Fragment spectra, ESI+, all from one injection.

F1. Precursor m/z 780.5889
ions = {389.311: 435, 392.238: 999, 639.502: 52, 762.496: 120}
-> Ion formula probably C45H83NO7P+. Retention time: 1361 s.

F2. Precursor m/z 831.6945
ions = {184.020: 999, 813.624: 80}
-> Ion formula probably C47H96N2O7P+. A better scan would help confirm this. Retention time: 1354 s.

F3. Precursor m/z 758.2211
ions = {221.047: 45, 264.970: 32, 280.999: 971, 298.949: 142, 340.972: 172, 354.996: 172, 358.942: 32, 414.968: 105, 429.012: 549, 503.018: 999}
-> Reads as siloxane background ion. A better scan would help confirm this. Retention time: 1354 s.

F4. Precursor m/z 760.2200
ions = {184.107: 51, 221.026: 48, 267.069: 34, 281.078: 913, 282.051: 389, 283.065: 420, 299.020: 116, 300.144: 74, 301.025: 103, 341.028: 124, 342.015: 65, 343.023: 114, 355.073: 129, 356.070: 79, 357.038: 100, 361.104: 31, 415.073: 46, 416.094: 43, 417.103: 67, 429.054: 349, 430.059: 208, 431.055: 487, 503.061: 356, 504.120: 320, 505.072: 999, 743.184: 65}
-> Reads as siloxane background ion. A better scan would help confirm this. Retention time: 1356 s.

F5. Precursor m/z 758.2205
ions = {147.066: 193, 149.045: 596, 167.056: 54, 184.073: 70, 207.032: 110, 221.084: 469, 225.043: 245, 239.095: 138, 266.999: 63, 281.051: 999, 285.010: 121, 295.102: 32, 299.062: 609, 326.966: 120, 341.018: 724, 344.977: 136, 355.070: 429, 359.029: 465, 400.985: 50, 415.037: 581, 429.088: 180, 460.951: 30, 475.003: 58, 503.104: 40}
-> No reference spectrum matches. No confident formula. Low-mass fragments fit 149.045 C5H9O5+, 147.066 C6H11O4+. Retention time: 1362 s.

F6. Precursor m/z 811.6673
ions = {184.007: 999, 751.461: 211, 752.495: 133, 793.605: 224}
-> Probably SM 42:3;O2, C47H91N2O6P, as [M+H]+. A better scan would help confirm this. Retention time: 1354 s.

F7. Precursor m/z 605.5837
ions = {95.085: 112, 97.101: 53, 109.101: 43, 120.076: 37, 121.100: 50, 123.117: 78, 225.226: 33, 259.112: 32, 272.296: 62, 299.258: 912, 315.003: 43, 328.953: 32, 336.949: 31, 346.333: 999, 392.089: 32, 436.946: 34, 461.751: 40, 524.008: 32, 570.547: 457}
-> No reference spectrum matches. No confident formula. Precursor loses H2O + NH3 to 570.547. Low-mass fragments fit 123.117 C9H15+, 97.101 C7H13+, 95.085 C7H11+. Retention time: 1356 s.

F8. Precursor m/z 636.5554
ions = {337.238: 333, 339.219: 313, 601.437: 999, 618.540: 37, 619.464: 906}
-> Ion formula probably C39H74NO5+. This ion alone may not settle the call. Much of the strong signal is not assigned to this ion. Retention time: 1352 s.

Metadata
Organism or sample type: Homo sapiens
Mass spectrometer: LTQ Velos ETD
Preparation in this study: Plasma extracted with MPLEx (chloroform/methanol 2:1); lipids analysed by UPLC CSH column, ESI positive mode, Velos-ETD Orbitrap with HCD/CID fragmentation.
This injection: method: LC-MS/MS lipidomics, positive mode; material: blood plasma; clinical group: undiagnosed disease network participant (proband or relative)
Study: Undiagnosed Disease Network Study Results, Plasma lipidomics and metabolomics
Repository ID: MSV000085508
